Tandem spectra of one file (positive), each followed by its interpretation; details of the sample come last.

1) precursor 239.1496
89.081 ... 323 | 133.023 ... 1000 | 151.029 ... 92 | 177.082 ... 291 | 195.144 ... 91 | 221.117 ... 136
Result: Composition C10H23O6+; not identified further. A better scan would help confirm this. Some main peaks are unassigned, so the spectrum may be mixed. Retention time: 2.4 min.

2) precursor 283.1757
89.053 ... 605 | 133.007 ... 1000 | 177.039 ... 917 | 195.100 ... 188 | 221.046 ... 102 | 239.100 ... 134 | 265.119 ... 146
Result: Composition C12H27O7+; not identified further. A better scan would help confirm this. Some main peaks are unassigned, so the spectrum may be mixed. Retention time: 2.5 min.

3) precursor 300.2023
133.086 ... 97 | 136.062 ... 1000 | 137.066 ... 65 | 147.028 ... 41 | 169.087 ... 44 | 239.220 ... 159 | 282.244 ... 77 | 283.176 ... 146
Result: Tentative composition C12H30NO7+. A better scan would help confirm this. Retention time: 2.5 min.

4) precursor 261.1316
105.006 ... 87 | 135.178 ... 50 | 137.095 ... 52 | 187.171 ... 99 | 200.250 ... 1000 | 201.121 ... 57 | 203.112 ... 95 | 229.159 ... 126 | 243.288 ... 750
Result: Tentative composition C10H22NaO6+. A better scan would help confirm this. Some main peaks are unassigned, so the spectrum may be mixed. Retention time: 2.5 min.

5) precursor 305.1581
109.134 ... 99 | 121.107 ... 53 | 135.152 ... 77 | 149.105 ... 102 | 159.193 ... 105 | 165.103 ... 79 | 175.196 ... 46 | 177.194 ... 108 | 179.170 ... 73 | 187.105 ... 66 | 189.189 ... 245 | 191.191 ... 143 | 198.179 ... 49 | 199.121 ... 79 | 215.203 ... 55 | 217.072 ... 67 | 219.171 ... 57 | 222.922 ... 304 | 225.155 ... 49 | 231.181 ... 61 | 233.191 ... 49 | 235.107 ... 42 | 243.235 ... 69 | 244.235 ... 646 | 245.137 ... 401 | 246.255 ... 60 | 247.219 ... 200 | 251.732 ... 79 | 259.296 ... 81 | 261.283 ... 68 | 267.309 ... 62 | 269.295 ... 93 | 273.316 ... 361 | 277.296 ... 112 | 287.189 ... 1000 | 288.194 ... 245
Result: Composition C12H26NaO7+; not identified further. Another ion of the same compound would help confirm this. Some main peaks are unassigned, so the spectrum may be mixed. Retention time: 2.5 min.

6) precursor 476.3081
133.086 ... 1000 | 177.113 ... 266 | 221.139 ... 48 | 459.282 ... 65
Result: [M+NH4]+ of C20H42O11, probably decaethylene glycol, OCCOCCOCCOCCOCCOCCOCCOCCOCCOCCO. Class: Organooxygen compounds. Estimated probability 0.87. Retention time: 2.5 min.
Ranked candidates for C20H42O11 [M+NH4]+: decaethylene glycol, OCCOCCOCCOCCOCCOCCOCCOCCOCCOCCO (87%); something else (13%)
Annotated peaks: 459.282: C20H43O11+; 221.139: C10H21O5+ (*CCOCCOCCOCCOCCO); 177.113: C8H17O4+ (*CCOCCOCCOCCO); 133.086: C6H13O3+ (*CCOCCOCCO)

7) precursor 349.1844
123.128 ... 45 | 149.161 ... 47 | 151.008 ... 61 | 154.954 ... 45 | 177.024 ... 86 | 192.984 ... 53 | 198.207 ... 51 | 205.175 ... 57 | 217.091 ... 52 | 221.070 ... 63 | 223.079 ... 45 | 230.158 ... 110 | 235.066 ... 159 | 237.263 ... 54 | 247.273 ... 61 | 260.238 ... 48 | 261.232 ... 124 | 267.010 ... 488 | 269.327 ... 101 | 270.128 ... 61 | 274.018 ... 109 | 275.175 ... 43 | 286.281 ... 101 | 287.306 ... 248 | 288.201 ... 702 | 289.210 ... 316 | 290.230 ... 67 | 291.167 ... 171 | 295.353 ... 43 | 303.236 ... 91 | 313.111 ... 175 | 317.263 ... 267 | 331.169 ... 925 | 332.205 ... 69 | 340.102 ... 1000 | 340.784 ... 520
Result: Tentative composition C14H30NaO8+. Another ion of the same compound would help confirm this. Some main peaks are unassigned, so the spectrum may be mixed. Retention time: 2.6 min.

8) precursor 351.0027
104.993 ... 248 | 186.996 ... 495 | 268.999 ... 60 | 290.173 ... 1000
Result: Reads as salt cluster ion (C8H12O8Na5+). Estimated probability 0.70. Retention time: 2.6 min.

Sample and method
Sample origin: Homo sapiens
MS platform: LTQ Orbitrap Velos
Treatment: SARS-CoV-2 infection (USA-WA1/2020)
Material: cells
Strain: HEK293T-ACE2
Time: 24 h
Data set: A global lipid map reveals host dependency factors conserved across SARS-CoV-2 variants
